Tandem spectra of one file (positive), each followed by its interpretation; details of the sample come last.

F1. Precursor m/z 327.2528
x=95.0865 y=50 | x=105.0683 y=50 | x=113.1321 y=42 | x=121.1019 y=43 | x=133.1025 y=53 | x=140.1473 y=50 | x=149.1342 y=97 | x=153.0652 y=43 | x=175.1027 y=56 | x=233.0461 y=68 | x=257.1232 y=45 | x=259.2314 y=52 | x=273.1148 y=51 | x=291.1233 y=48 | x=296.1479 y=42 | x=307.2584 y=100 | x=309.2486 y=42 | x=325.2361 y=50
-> Low-mass fragments fit 113.1321 C8H17+. Formula: undetermined. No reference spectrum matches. Elutes at 6.0 min.

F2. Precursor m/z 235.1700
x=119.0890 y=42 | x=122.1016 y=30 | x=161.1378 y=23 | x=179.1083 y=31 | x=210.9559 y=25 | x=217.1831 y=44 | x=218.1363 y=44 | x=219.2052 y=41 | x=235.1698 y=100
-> Precursor loses C4H8 to 179.1083. Best ion formula, uncertain: C15H23O2+. A better scan would help confirm this. Some main peaks are unassigned, so the spectrum may be mixed. Elutes at 6.1 min.

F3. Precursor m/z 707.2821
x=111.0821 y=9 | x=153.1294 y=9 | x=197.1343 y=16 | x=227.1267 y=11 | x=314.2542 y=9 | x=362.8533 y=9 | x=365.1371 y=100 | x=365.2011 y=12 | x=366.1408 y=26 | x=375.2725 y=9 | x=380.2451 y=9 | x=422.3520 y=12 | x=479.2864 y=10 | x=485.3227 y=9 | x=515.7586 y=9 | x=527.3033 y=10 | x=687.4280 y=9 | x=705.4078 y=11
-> Best ion formula, uncertain: C40H44NaO10+. This ion alone may not settle the call. Estimated probability 0.61. Elutes at 6.2 min.

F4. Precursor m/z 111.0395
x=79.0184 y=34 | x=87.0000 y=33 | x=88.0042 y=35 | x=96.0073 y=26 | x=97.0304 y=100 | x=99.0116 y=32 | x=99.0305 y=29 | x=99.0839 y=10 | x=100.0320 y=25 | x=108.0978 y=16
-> Formula: undetermined. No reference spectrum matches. Elutes at 6.4 min.

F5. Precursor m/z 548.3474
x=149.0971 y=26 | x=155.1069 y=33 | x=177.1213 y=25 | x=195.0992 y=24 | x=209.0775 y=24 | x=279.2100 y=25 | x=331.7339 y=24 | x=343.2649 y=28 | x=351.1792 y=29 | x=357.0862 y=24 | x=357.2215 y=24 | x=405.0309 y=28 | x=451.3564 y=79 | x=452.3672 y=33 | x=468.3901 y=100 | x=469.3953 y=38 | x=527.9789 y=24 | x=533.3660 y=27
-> Precursor loses SO3 to 468.3901. Low-mass fragments fit 155.1069 C9H15O2+. Formula: undetermined. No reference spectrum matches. Elutes at 6.4 min.

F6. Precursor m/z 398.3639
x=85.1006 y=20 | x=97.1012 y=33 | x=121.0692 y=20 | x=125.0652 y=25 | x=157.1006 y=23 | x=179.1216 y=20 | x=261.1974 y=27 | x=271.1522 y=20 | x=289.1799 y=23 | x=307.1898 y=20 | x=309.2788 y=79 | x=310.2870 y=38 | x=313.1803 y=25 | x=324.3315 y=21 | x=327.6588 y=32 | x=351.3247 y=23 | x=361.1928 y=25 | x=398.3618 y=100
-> Fragments: 351.3247 C23H43O2+, 309.2788 C20H37O2+, 157.1006 C12H13+, 97.1012 C7H13+, 85.1006 C6H13+. Best ion formula, uncertain: C24H48NO3+. Elutes at 6.7 min.

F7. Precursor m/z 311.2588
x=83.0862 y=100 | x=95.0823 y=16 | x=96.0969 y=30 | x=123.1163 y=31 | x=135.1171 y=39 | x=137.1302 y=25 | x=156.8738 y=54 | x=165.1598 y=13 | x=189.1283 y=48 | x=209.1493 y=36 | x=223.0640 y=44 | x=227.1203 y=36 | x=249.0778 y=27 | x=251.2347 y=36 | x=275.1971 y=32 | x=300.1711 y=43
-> Best ion formula, uncertain: C19H35O3+. Elutes at 6.7 min.

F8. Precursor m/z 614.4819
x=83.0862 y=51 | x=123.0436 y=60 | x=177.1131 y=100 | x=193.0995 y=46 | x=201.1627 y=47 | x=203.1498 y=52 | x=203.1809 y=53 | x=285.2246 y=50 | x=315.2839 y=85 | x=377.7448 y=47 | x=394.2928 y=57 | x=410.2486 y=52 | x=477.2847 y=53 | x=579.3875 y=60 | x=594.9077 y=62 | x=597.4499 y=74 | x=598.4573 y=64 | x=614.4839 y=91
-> Best ion formula, uncertain: C31H68NO10+. A better scan would help confirm this. Elutes at 6.7 min.

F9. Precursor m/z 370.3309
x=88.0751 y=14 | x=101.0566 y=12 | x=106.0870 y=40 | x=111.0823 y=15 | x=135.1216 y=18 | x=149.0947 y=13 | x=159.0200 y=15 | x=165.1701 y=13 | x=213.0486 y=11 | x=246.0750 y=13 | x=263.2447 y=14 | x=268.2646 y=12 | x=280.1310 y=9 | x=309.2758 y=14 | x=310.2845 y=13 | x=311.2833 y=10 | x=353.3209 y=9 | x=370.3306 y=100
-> Best ion formula, uncertain: C22H44NO3+. Elutes at 7.1 min.

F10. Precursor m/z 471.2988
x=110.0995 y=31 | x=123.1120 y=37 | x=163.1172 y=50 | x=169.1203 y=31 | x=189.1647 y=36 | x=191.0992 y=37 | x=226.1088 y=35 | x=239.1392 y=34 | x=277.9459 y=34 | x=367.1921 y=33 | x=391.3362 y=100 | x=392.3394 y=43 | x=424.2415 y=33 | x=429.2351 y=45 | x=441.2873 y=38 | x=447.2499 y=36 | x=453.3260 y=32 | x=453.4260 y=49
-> Precursor loses CH2O to 441.2873. Formula: undetermined. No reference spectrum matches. Elutes at 7.1 min.

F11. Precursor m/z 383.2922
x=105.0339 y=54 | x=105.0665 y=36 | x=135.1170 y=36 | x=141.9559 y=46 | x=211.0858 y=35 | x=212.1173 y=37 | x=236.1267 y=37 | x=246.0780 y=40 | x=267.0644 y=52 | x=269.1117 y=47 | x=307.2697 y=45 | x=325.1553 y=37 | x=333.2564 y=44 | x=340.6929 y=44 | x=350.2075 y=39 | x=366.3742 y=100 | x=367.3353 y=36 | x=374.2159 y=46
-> Low-mass fragments fit 135.1170 C10H15+. Formula: undetermined. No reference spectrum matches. Elutes at 7.2 min.

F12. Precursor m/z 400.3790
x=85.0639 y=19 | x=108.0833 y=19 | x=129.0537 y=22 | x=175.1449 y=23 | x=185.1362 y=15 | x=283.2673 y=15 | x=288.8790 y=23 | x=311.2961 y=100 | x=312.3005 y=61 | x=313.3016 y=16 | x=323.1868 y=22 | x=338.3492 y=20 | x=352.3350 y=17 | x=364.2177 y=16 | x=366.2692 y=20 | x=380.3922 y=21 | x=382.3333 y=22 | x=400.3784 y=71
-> Best ion formula, uncertain: C24H50NO3+. A better scan would help confirm this. Elutes at 7.2 min.

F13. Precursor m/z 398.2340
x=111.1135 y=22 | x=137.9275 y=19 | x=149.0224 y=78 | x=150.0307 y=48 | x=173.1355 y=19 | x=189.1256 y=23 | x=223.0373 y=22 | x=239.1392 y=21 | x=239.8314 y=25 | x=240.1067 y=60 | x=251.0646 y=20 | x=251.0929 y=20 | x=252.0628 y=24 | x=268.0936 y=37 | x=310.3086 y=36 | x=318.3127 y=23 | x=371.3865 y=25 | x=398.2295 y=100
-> Formula: undetermined. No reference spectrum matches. Elutes at 7.4 min.

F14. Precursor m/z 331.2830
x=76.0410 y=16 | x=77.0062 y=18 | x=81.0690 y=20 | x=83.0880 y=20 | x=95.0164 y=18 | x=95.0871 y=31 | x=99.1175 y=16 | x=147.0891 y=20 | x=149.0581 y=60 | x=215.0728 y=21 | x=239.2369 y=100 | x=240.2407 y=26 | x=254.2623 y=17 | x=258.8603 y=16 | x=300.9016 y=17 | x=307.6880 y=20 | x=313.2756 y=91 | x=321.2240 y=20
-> The ion is C19H39O4+. A better scan would help confirm this. Some main peaks are unassigned, so the spectrum may be mixed. Elutes at 7.4 min.

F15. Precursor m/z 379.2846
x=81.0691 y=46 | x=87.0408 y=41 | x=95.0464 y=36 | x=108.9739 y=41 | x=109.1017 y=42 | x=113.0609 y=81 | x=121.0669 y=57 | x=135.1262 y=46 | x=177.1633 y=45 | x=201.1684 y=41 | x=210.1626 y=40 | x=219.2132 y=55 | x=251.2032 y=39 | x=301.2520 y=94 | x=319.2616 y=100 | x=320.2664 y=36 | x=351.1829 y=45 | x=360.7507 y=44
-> Assigned ions: 301.2520 C21H33O+, 177.1633 C13H21+, 81.0691 C6H9+. The ion is C23H39O4+. Some main peaks are unassigned, so the spectrum may be mixed. Elutes at 7.4 min.

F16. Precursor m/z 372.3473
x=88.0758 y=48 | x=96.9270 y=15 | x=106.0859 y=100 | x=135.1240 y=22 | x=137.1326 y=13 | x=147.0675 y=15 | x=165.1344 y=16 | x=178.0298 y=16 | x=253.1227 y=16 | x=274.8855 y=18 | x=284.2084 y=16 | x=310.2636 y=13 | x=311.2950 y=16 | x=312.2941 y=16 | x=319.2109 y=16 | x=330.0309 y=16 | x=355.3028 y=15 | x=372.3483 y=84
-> Best ion formula, uncertain: C22H46NO3+. Elutes at 7.6 min.

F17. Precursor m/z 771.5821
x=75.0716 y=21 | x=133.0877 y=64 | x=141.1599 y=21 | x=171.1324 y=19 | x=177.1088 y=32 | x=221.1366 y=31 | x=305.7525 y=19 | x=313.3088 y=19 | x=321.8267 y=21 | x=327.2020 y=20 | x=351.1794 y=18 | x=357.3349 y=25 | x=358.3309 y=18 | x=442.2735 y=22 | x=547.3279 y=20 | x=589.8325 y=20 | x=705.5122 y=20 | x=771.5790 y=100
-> Best ion formula, uncertain: C40H83O13+. This ion alone may not settle the call. Elutes at 8.1 min.

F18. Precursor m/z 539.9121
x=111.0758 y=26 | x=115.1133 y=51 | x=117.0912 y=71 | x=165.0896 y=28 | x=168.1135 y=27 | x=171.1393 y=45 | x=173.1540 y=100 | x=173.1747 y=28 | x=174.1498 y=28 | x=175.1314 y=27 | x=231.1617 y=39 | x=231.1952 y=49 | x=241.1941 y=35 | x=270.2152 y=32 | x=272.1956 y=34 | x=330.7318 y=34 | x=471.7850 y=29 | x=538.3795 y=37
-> Low-mass fragments fit 173.1540 C10H21O2+, 117.0912 C6H13O2+. Formula: undetermined. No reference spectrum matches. Elutes at 8.8 min.

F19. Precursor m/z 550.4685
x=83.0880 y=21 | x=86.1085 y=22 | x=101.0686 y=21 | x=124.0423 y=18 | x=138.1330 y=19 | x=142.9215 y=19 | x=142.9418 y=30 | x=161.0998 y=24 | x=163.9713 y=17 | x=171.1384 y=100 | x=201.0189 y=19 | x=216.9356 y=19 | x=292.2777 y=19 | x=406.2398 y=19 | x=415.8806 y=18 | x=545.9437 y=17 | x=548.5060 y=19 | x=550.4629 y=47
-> Low-mass fragments fit 171.1384 C10H19O2+. Formula: undetermined. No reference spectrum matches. Elutes at 9.0 min.

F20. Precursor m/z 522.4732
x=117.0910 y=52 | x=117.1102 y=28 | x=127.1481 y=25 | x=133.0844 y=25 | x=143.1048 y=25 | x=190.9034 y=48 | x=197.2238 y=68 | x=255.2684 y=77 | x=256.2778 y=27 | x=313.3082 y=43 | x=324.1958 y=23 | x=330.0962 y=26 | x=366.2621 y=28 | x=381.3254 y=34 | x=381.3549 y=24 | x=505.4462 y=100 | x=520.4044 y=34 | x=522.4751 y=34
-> Precursor loses NH3 to 505.4462. Low-mass fragments fit 127.1481 C9H19+, 117.0910 C6H13O2+. Formula: undetermined. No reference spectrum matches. Elutes at 9.2 min.

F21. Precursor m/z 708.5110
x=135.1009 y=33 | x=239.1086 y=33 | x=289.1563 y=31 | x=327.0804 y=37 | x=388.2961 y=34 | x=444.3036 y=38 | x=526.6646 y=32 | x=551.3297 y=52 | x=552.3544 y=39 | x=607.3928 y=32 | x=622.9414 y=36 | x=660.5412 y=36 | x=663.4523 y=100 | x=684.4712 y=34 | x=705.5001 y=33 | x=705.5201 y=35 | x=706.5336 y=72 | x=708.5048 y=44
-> Precursor loses C2H7N to 663.4523. Low-mass fragments fit 135.1009 C6H15O3+. Formula: undetermined. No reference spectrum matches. Elutes at 9.3 min.

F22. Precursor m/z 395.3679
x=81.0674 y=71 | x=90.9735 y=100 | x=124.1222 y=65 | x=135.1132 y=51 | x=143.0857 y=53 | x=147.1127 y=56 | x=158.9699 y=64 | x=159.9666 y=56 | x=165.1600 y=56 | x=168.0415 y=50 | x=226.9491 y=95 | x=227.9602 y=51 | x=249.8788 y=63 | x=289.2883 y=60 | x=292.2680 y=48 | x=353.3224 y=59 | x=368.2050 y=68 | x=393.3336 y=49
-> Low-mass fragments fit 147.1127 C6H15N2O2+, 143.0857 C11H11+, 135.1132 C5H15N2O2+. Formula: undetermined. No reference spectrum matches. Elutes at 9.5 min.

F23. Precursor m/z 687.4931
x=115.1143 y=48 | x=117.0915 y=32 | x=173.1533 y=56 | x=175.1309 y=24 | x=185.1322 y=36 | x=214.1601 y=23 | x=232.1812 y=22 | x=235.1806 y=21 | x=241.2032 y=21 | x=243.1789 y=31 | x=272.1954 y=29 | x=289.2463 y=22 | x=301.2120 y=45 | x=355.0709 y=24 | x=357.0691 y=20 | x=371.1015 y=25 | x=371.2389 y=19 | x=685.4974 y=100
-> Low-mass fragments fit 117.0915 C6H13O2+. Formula: undetermined. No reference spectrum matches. Elutes at 9.9 min.

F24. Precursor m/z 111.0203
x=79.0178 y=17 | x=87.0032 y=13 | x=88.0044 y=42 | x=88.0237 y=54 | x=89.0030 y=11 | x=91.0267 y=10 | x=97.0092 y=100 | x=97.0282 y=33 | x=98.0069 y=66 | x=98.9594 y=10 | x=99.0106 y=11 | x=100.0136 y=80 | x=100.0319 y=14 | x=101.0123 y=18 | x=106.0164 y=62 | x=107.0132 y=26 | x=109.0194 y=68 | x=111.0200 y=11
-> Formula: undetermined. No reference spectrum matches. Elutes at 10.0 min.

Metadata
Sample origin: Homo sapiens
Instrument: maXis
Study design: Skin swabs from a single volunteer were collected at psoriasis lesions and at nearby healthy skin to compare skin metabolites. The design is a pilot observational comparison of lesional versus healthy skin, with blanks and empty swabs.
Clinical group: healthy
Method: C18 reverse phase, ESI positive, maXis
Material: skin swab
Extract: ethanol-water (1:1)
Title: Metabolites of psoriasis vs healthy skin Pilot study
